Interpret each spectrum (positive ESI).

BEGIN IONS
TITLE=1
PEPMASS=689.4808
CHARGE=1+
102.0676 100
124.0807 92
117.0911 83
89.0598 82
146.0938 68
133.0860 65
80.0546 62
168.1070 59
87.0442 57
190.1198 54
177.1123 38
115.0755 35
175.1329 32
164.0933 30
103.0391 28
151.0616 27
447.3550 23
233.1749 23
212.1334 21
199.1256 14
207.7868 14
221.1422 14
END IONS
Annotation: Small ions: 103.0391 C4H7O3+, 89.0598 C4H9O2+, 87.0442 C4H7O2+. It comes off at 6.4 min.

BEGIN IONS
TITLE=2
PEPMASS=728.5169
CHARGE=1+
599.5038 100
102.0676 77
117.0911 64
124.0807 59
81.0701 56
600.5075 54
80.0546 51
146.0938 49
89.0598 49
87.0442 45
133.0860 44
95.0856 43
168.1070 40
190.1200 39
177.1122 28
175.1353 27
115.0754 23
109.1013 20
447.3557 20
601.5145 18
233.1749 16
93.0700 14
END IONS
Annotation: Best ion formula, uncertain: C36H74NO13+. The call may need more than this one scan. Estimated probability 0.64. It comes off at 6.9 min.
Annotated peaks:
  m/z 233.1749 C12H25O4+
  m/z 177.1122 C8H17O4+
  m/z 175.1353 C12H17N+•
  m/z 133.0860 C6H13O3+
  m/z 117.0911 C6H13O2+
  m/z 115.0754 C6H11O2+
  m/z 109.1013 C8H13+
  m/z 95.0856 C7H11+
  m/z 93.0700 C7H9+
  m/z 89.0598 C4H9O2+
  m/z 87.0442 C4H7O2+
  m/z 81.0701 C6H9+

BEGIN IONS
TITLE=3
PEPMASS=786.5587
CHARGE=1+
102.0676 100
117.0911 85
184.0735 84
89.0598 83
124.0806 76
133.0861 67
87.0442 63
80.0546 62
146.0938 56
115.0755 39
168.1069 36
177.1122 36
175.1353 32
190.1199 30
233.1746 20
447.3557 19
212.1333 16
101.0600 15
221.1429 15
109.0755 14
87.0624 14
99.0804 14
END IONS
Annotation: Small ions: 109.0755 C6H9N2+, 89.0598 C4H9O2+, 87.0442 C4H7O2+. It comes off at 6.3 min.

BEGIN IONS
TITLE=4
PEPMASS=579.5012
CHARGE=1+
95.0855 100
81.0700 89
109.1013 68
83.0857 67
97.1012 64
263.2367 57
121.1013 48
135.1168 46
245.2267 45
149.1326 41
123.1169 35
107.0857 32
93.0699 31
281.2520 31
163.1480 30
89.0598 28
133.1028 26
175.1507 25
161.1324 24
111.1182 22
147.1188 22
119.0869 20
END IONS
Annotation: Best ion formula, uncertain: C36H67O5+. This scan alone may not settle the call. Estimated probability 0.51. It comes off at 6.5 min.
Annotated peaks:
  m/z 263.2367 C18H31O+
  m/z 245.2267 C18H29+
  m/z 163.1480 C12H19+
  m/z 161.1324 C12H17+
  m/z 149.1326 C11H17+
  m/z 135.1168 C10H15+
  m/z 123.1169 C9H15+
  m/z 121.1013 C9H13+
  m/z 109.1013 C8H13+
  m/z 107.0857 C8H11+
  m/z 97.1012 C7H13+
  m/z 95.0855 C7H11+
  m/z 93.0699 C7H9+
  m/z 83.0857 C6H11+
  m/z 81.0700 C6H9+

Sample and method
Source: Zea mays
Mass spectrometer: Q-Exactive
Preparation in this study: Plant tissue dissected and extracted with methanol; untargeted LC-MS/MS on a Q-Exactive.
Treatment: untreated control
Extract: methanol
Material: corn plant tissue
Data set: Corn-Bacillus Interaction V
Keywords: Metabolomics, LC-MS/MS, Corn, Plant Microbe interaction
